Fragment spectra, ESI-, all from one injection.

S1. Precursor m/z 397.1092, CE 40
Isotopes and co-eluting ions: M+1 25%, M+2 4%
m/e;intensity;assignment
94.086;2;
108.022;32;C6H4O2-•
112.066;2;
112.986;2;
163.027;2;
186.897;2;
195.214;2;
208.978;4;
303.801;4;
311.221;2;
313.125;6;C22H17O2- (C3O3 lost)
327.103;2;C22H15O3- (C3H2O2 lost)
340.113;2;
341.120;16;C23H17O3- (C2O2 lost)
369.114;17;C24H17O4- (CO lost)
397.109;100;precursor
ID: C25H17O5-; most likely C25H18O5 as [M-H]-. No structure assigned. Estimated probability 0.77. It comes off at 8.4 min.
Candidates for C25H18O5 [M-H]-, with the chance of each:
- bis[4-(4-hydroxyphenoxy)phenyl]methanone, O=C(c1ccc(Oc2ccc(O)cc2)cc1)c1ccc(Oc2ccc(O)cc2)cc1: 0.25
- not listed: 0.75

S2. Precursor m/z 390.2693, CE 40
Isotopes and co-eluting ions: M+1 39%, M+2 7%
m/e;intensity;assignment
79.958;33;
80.965;9;HO3S-
94.981;1;
106.981;10;C2H3O3S-
124.008;6;C2H6NO3S-
136.008;1;
282.281;1;
324.291;1;
390.269;100;precursor
ID: Tentatively Tau-C18:0, CCCCCCCCCCCCCCCCCC(=O)NCCS(=O)(=O)O or a related isomer (C20H41NO4S, [M-H]-). Estimated probability 0.60. It comes off at 10.1 min.
Candidates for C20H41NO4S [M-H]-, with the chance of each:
- Tau-C18:0, CCCCCCCCCCCCCCCCCC(=O)NCCS(=O)(=O)O: 0.60
- not listed: 0.40

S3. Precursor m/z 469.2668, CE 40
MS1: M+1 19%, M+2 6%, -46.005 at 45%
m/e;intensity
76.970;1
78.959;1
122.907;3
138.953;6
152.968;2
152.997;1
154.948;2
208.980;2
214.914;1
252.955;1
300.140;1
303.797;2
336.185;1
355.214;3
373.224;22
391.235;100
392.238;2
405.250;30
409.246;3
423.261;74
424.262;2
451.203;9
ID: Candidate ion formulas, none certain: C21H41O11- (score 0.89, explains 63%). If C21H41O11-: fragments: 423.261 C20H39O9-, 405.250 C20H37O8-, 391.235 C19H35O8-, 373.224 C19H33O7-. Mass differences fit CH2O2 to 423.261, CH2O2 + H2O to 405.250. It comes off at 10.0 min.

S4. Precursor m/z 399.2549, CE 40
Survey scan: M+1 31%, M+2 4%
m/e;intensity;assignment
59.014;8;C2H3O2-
67.994;4;
71.014;10;C3H3O2-
89.025;100;C3H5O3-
107.037;4;
131.073;4;
141.942;4;
162.886;4;
191.231;4;
208.976;12;
283.243;21;C21H31-
289.813;4;
303.805;11;
327.234;71;C22H31O2- (C3H4O2 lost)
334.844;4;
341.192;4;
ID: Tentatively the lipid FA 22:6 ester of lactic acid (C25H36O4, [M-H]-). Estimated probability 0.72. It comes off at 9.8 min.

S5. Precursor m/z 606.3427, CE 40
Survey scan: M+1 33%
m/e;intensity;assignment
78.959;48;O3P-
93.125;2;
96.970;2;
97.961;2;
150.981;2;
152.996;100;C3H6O5P-
208.975;5;
242.172;2;
281.249;15;C18H33O2-
324.086;13;C11H19NO8P-
483.261;2;
606.343;45;precursor
ID: Tentatively CCCCCCC=CCCCCCCCC(=O)OCC(O)COP(=O)(O)OCC(NC(=O)CCCCCC)C(=O)O or a related isomer (C29H54NO10P, [M-H]-). Estimated probability 0.52. It comes off at 9.8 min.

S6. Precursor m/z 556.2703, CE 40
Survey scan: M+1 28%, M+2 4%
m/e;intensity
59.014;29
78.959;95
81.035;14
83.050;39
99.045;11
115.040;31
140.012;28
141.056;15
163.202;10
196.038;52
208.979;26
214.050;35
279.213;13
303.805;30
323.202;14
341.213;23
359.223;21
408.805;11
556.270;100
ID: Candidate ion formulas, none certain: C27H43NO9P- (score 0.79, explains 87%). Top candidate: [M-H]- of C27H44NO9P. If C27H43NO9P-: fragments: 359.223 C22H31O4-, 341.213 C22H29O3-, 323.202 C22H27O2-, 279.213 C21H27-, 214.050 C5H13NO6P-, 196.038 C5H11NO5P-, 141.056 C7H9O3-, 140.012 C2H7NO4P-, 115.040 C5H7O3-, 99.045 C5H7O2-, 83.050 C5H7O-, 81.035 C5H5O-, 78.959 O3P-, 59.014 C2H3O2-. It comes off at 8.8 min.

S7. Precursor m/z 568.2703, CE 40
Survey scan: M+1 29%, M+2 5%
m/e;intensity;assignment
78.959;52;O3P-
96.970;5;H2O4P-
150.981;1;
152.996;100;C3H6O5P-
171.007;3;
481.237;24;C25H38O7P- (C3H5NO2 lost)
568.270;2;precursor
ID: Tentatively the lipid LPS 22:6 (C28H44NO9P, [M-H]-). Estimated probability 0.55. It comes off at 9.5 min.

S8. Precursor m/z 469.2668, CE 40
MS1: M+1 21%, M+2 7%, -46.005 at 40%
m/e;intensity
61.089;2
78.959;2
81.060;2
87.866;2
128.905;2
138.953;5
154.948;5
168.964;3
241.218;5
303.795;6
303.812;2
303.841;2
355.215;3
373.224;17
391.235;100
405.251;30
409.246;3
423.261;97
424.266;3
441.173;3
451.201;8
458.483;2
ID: Candidate ion formulas, none certain: C21H41O11- (score 0.85, explains 60%); C22H37N4O7- (score 0.10, explains 60%). If C21H41O11-: assigned ions: 423.261 C20H39O9-, 405.251 C20H37O8-, 391.235 C19H35O8-, 373.224 C19H33O7-, 241.218 C15H29O2-. Mass differences fit CH2O2 to 423.261, CH2O2 + H2O to 405.251. It comes off at 9.6 min.

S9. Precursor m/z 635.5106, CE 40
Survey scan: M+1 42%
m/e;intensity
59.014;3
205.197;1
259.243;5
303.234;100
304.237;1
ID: Candidate ion formulas, none certain: C35H71O9- (score 0.80, explains 93%). If C35H71O9-: main product ions: 303.234 C20H31O2-, 259.243 C19H31-. It comes off at 10.0 min.

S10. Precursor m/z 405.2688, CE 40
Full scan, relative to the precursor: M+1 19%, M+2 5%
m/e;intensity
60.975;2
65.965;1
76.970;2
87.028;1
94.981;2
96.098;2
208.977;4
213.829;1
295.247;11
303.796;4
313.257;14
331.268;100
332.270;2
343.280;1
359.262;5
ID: Candidate ion formulas, none certain: C21H41O5S- (score 0.76, explains 72%). If C21H41O5S-: fragments: 359.262 C20H39O3S-, 331.268 C19H39O2S-, 313.257 C19H37OS-, 295.247 C19H35S-. Mass differences fit C2H2O3 to 331.268. It comes off at 9.9 min.

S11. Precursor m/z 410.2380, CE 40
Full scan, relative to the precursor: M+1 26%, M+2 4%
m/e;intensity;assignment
79.958;49;
80.965;10;HO3S-
93.973;1;
94.981;1;
100.041;1;
106.981;13;C2H3O3S-
124.008;11;C2H6NO3S-
138.953;1;
139.953;1;
149.987;1;
178.018;1;
220.065;1;
232.065;1;
260.096;1;
272.096;1;
303.803;2;
312.128;1;
356.215;1;
374.227;4;
392.237;19;
393.233;1;
410.238;100;precursor
ID: Tentatively the lipid FA 20:4 amide of taurine (C22H37NO4S, [M-H]-). Estimated probability 0.63. It comes off at 9.5 min.

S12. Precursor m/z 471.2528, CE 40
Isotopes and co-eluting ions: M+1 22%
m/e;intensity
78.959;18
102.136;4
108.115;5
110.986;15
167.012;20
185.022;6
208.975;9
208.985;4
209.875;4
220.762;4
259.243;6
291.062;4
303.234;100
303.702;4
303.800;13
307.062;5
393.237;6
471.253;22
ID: Candidate ion formulas, none certain: C24H40O7P- (score 0.89, explains 52%). Top candidate: [M-H]- of C24H41O7P. If C24H40O7P-: assigned ions: 303.234 C20H31O2-, 259.243 C19H31-, 185.022 C4H10O6P-, 167.012 C4H8O5P-, 110.986 CH4O4P-, 78.959 O3P-. It comes off at 9.7 min.

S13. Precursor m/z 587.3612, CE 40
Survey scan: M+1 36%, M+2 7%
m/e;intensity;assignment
59.027;1;
71.014;8;C3H3O2-
97.962;1;
162.926;2;
177.093;2;
192.115;6;
205.124;3;
207.140;1;
208.973;2;
208.983;2;
218.096;2;
220.147;42;C14H20O2-•
221.155;100;C14H21O2-
225.933;1;
236.106;71;C13H16O4-•
258.089;2;
293.176;70;C17H25O4-
293.216;1;
303.791;2;
303.808;2;
383.072;2;
383.147;2;
ID: Ion formula probably C34H51O8-. Estimated probability 0.64. It comes off at 7.4 min.

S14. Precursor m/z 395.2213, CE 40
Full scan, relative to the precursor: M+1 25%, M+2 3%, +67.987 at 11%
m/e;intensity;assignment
59.014;16;C2H3O2-
83.050;1;
93.071;1;
107.087;1;
121.103;2;
135.118;1;
147.119;1;
175.150;2;
177.166;1;
208.975;1;
229.197;7;C17H25-
249.186;1;
281.228;1;
283.244;46;C21H31-
284.247;2;
303.802;2;
327.234;100;C22H31O2- (CHNaO2 lost)
328.237;4;
363.204;2;
395.221;51;precursor
ID: Ion formula probably C23H32NaO4-. This ion alone may not settle the call. Estimated probability 0.67. It comes off at 9.9 min.

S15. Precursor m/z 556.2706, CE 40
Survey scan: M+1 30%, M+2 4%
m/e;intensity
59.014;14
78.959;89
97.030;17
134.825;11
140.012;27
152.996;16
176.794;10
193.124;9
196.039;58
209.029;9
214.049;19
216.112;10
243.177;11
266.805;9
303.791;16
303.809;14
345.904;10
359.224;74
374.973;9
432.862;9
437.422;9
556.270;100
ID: Candidate ion formulas, none certain: C27H43NO9P- (score 0.55, explains 65%). Top candidate: [M-H]- of C27H44NO9P. If C27H43NO9P-: main product ions: 359.224 C22H31O4-, 243.177 C17H23O-, 214.049 C5H13NO6P-, 196.039 C5H11NO5P-, 193.124 C12H17O2-, 152.996 C3H6O5P-, 140.012 C2H7NO4P-, 97.030 C5H5O2-, 78.959 O3P-, 59.014 C2H3O2-. It comes off at 8.3 min.

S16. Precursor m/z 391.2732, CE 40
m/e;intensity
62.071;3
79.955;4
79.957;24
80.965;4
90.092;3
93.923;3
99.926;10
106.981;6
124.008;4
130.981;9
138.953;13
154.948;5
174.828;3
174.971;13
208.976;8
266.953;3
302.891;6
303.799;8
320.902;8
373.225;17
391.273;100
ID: Composition C20H40NO4S-; not identified further. The selected precursor is its M+1 isotope peak. The spectrum may be mixed. It comes off at 10.1 min.

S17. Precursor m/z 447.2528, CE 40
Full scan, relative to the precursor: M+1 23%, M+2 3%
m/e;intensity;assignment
78.959;14;O3P-
110.986;10;CH4O4P-
167.012;12;C4H8O5P-
185.023;3;
208.980;2;
279.233;100;C18H31O2-
280.237;1;
303.803;2;
447.252;21;precursor
ID: Tentatively CCCCCC=CCC=CCCCCCCCC(=O)OCC(O)COP(=O)(O)OC or a related isomer (C22H41O7P, [M-H]-). Estimated probability 0.55. It comes off at 9.7 min.
Candidates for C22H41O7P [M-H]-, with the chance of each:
- CCCCCC=CCC=CCCCCCCCC(=O)OCC(O)COP(=O)(O)OC: 0.55
- CCCCCC=CCC=CCCCCCCCC(=O)OC(CO)COP(=O)(O)OC (in silico): 0.06
- not listed: 0.39

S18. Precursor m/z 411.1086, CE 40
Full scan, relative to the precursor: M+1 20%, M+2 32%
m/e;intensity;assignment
53.991;2;
195.021;2;
208.976;3;
212.083;18;C12H10N3O-
228.238;2;
240.066;4;
241.074;10;C12H9N4O2- (piece *n1c2nc(=O)[nH]c(=O)c-2nc2cc(C)c(C)cc21)
255.089;100;
303.801;4;
375.132;40;C17H19N4O6- (HCl lost)
ID: [M+Cl]- of C17H20N4O6, probably Riboflavin, Cc1cc2nc3c(=O)[nH]c(=O)nc-3n(CC(O)C(O)C(O)CO)c2cc1C. Estimated probability 0.74. It comes off at 4.6 min.
Candidates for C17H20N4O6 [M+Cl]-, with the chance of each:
- Riboflavin, Cc1cc2nc3c(=O)[nH]c(=O)nc-3n(CC(O)C(O)C(O)CO)c2cc1C: 0.74
- Cc1cc2nc(-c3nnco3)c(=O)n(CC(O)C(O)C(O)CO)c2cc1C: 0.07
- Cc1cc(CC(O)C(O)C(O)CO)c2nc3[nH]c(=O)[nH]c(=O)c3nc2c1C: 0.05
- Cc1cc2nc3[nH]c(=O)n(CC(O)C(O)C(O)CO)c(=O)c3nc2cc1C: 0.05
- Cc1cccc2c1nc1c(=O)n(C)c(=O)nc-1n2CC(O)C(O)C(O)CO: 0.04
- not listed: 0.05

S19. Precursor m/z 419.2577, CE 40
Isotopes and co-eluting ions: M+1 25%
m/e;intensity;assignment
67.991;1;
78.959;100;O3P-
96.970;5;H2O4P-
128.049;1;
145.010;1;
152.996;15;C3H6O5P-
208.978;3;
303.800;3;
419.258;36;precursor
ID: Tentatively the lipid LPA O-18:2 (C21H41O6P, [M-H]-). Estimated probability 0.61. It comes off at 10.1 min.

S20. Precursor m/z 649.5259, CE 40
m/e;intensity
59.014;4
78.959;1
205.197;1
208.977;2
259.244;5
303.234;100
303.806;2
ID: Candidate ion formulas, none certain: C36H73O9- (score 0.57, explains 80%). If C36H73O9-: assigned ions: 303.234 C20H31O2-, 259.244 C19H31-, 59.014 C2H3O2-. It comes off at 10.0 min.

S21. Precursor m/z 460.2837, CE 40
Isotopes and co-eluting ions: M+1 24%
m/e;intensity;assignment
78.959;100;O3P-
122.001;3;
137.001;1;
140.012;25;C2H7NO4P-
152.996;3;
155.145;2;
196.038;22;C5H11NO5P-
263.239;3;
303.801;2;
399.231;2;
460.284;72;precursor
ID: Tentatively the lipid LPE O-18:3 (C23H44NO6P, [M-H]-). Estimated probability 0.61. It comes off at 10.0 min.

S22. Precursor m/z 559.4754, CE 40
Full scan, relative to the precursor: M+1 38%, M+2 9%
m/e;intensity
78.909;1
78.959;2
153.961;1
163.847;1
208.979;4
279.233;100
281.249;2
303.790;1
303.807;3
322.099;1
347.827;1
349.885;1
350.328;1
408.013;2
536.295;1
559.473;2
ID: The ion at 279.233 would be the monomer if this is a proton-bound dimer. Candidate ion formulas, none certain: C36H63O4- (score 0.50, explains 40%). It comes off at 10.1 min.

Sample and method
Organism: Homo sapiens
Instrument: Thermo Q Exactive HF-X Orbitrap
Treatment: untreated control
Method: reversed phase C18, negative mode
Material: monocytes (cultured cells)
Sample: sample source: Cultured cells; chromatography: Reversed phase; ACQUITY UPLC BEH C18 (100 x 2.1mm,1.7um)
Project: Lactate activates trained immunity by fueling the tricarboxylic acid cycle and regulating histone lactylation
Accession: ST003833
